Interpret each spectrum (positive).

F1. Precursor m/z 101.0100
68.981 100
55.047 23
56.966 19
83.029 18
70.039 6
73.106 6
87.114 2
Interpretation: Reads as inorganic or metal-containing ion. A better scan would help confirm this. RT = 1.6 min

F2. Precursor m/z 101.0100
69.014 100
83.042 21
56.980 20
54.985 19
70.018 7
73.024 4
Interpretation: Reads as inorganic or metal-containing ion. A better scan would help confirm this. RT = 1.6 min

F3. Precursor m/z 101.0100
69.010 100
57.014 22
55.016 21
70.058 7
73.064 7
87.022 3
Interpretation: Reads as inorganic or metal-containing ion. A better scan would help confirm this. RT = 1.6 min

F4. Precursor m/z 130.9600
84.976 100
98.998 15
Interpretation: Reads as inorganic or metal-containing ion. A better scan would help confirm this. RT = 1.7 min

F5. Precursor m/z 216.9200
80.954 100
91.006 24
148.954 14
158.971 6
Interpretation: Reads as inorganic or metal-containing ion. A better scan would help confirm this. RT = 1.7 min

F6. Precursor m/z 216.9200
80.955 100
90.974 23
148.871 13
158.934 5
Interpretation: Reads as inorganic or metal-containing ion. RT = 1.7 min

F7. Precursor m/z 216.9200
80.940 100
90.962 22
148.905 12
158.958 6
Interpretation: Reads as inorganic or metal-containing ion. A better scan would help confirm this. RT = 1.8 min

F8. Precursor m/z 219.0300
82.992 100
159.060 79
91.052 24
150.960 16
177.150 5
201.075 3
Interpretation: Reads as inorganic or metal-containing ion. A better scan would help confirm this. RT = 1.8 min

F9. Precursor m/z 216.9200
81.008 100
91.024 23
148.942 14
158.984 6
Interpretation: Reads as inorganic or metal-containing ion. A better scan would help confirm this. RT = 1.8 min

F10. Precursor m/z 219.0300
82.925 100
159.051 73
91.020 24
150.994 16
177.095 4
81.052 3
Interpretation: Reads as inorganic or metal-containing ion. A better scan would help confirm this. RT = 1.8 min

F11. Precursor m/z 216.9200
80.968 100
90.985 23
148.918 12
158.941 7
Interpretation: Reads as inorganic or metal-containing ion. A better scan would help confirm this. RT = 1.8 min

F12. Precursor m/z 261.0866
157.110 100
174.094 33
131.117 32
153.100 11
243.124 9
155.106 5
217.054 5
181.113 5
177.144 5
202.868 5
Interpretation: Likely 4-(2-Hydroxyethyl)-1-piperazineethanesulfonic acid, O=S(=O)(O)CCN1CCN(CCO)CC1 (C8H18N2O4S, [M+Na]+). Class: Diazinanes. A better scan would help confirm this. RT = 1.8 min.
Assigned peaks: 131.117: C6H15N2O+ from *N1CCN(CCO)CC1; 153.100: C6H14N2NaO+ (loss of C2H4O3S); 174.094: C8H16NOS+ (loss of H2NNaO3)
Chance of each structure for C8H18N2O4S [M+Na]+: 4-(2-Hydroxyethyl)-1-piperazineethanesulfonic acid, O=S(=O)(O)CCN1CCN(CCO)CC1, p=0.88; not listed, p=0.12

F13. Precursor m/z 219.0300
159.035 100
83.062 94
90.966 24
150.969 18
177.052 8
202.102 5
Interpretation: Reads as inorganic or metal-containing ion. A better scan would help confirm this. RT = 1.8 min

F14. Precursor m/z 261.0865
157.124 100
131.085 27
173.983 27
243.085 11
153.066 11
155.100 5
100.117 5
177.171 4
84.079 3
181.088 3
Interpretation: The ion is C8H18N2NaO4S+. A better scan would help confirm this. Some main peaks are unassigned, so the spectrum may be mixed. RT = 1.8 min

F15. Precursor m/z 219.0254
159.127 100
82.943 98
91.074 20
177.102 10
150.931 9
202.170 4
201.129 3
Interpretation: Reads as inorganic or metal-containing ion. A better scan would help confirm this. RT = 1.8 min

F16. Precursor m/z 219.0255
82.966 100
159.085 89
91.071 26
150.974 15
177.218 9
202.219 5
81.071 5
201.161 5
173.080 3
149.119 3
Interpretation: Reads as inorganic or metal-containing ion. A better scan would help confirm this. RT = 1.8 min

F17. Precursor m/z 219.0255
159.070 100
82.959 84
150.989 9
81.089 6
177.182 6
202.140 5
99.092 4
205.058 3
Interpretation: Reads as inorganic or metal-containing ion. A better scan would help confirm this. RT = 1.8 min

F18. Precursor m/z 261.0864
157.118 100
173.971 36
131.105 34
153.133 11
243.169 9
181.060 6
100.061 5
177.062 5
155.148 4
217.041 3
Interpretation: The ion is C8H18N2NaO4S+. A better scan would help confirm this. RT = 1.8 min

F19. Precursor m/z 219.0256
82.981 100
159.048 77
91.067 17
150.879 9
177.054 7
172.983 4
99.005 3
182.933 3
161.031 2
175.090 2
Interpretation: Reads as inorganic or metal-containing ion. A better scan would help confirm this. RT = 1.9 min

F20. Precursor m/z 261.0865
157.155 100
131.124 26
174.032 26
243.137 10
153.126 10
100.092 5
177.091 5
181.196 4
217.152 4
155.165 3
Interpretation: The ion is C8H18N2NaO4S+. A better scan would help confirm this. Some main peaks are unassigned, so the spectrum may be mixed. RT = 1.9 min

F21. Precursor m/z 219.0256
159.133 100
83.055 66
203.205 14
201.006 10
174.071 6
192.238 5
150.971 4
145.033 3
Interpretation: Reads as inorganic or metal-containing ion. A better scan would help confirm this. RT = 1.9 min

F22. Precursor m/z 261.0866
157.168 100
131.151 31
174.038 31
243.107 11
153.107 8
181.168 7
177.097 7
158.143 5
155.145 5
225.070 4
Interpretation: The ion is C8H18N2NaO4S+. A better scan would help confirm this. Some main peaks are unassigned, so the spectrum may be mixed. RT = 1.9 min

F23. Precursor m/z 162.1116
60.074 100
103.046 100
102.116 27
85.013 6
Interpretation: Tentative composition C7H16NO3+. Some main peaks are unassigned, so the spectrum may be mixed. RT = 1.9 min

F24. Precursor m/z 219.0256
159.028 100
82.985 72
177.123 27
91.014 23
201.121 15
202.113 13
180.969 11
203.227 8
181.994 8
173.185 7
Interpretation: Reads as inorganic or metal-containing ion. A better scan would help confirm this. RT = 1.9 min

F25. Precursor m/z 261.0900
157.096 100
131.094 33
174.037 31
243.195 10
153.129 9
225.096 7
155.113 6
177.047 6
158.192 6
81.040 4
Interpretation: Likely 4-(2-Hydroxyethyl)-1-piperazineethanesulfonic acid, O=S(=O)(O)CCN1CCN(CCO)CC1 (C8H18N2O4S, [M+Na]+). Class: Diazinanes. A better scan would help confirm this. RT = 1.9 min.
Chance of each structure for C8H18N2O4S [M+Na]+: 4-(2-Hydroxyethyl)-1-piperazineethanesulfonic acid, O=S(=O)(O)CCN1CCN(CCO)CC1, p=0.84; not listed, p=0.16

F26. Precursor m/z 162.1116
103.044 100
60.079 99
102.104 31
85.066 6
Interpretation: Tentative composition C7H16NO3+. A better scan would help confirm this. Some main peaks are unassigned, so the spectrum may be mixed. RT = 1.9 min

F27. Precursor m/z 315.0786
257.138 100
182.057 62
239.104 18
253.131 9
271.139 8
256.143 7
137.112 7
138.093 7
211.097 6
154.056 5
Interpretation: Tentative composition C10H16N2NaO8+. A better scan would help confirm this. Some main peaks are unassigned, so the spectrum may be mixed. RT = 1.9 min

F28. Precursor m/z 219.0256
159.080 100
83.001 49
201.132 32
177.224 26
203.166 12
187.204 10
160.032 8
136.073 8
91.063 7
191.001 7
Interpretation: Reads as inorganic or metal-containing ion. A better scan would help confirm this. RT = 1.9 min

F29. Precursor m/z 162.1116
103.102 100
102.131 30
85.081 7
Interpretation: Tentative composition C7H16NO3+. A better scan would help confirm this. Some main peaks are unassigned, so the spectrum may be mixed. RT = 1.9 min

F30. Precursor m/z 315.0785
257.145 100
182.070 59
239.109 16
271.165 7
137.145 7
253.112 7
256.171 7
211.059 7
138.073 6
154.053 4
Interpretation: Tentative composition C10H16N2NaO8+. A better scan would help confirm this. Some main peaks are unassigned, so the spectrum may be mixed. RT = 1.9 min

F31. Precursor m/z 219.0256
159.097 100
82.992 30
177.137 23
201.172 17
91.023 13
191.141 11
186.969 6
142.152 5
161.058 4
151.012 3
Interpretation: Reads as inorganic or metal-containing ion. A better scan would help confirm this. RT = 1.9 min

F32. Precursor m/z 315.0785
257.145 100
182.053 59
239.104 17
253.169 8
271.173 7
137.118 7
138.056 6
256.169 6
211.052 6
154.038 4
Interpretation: The ion is C10H16N2NaO8+. A better scan would help confirm this. Some main peaks are unassigned, so the spectrum may be mixed. RT = 1.9 min

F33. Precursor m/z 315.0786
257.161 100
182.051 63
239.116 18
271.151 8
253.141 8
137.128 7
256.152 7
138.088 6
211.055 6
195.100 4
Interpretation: The ion is C10H16N2NaO8+. A better scan would help confirm this. Some main peaks are unassigned, so the spectrum may be mixed. RT = 1.9 min

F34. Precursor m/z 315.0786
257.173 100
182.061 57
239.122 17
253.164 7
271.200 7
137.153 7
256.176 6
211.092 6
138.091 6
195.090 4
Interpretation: The ion is C10H16N2NaO8+. A better scan would help confirm this. Some main peaks are unassigned, so the spectrum may be mixed. RT = 1.9 min

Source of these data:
Organism or sample type: Homo sapiens
Instrument: LTQ Orbitrap Velos (Thermo Scientific)
Study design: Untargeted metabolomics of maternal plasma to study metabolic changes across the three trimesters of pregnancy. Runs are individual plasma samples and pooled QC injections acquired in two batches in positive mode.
Material: maternal plasma
Project: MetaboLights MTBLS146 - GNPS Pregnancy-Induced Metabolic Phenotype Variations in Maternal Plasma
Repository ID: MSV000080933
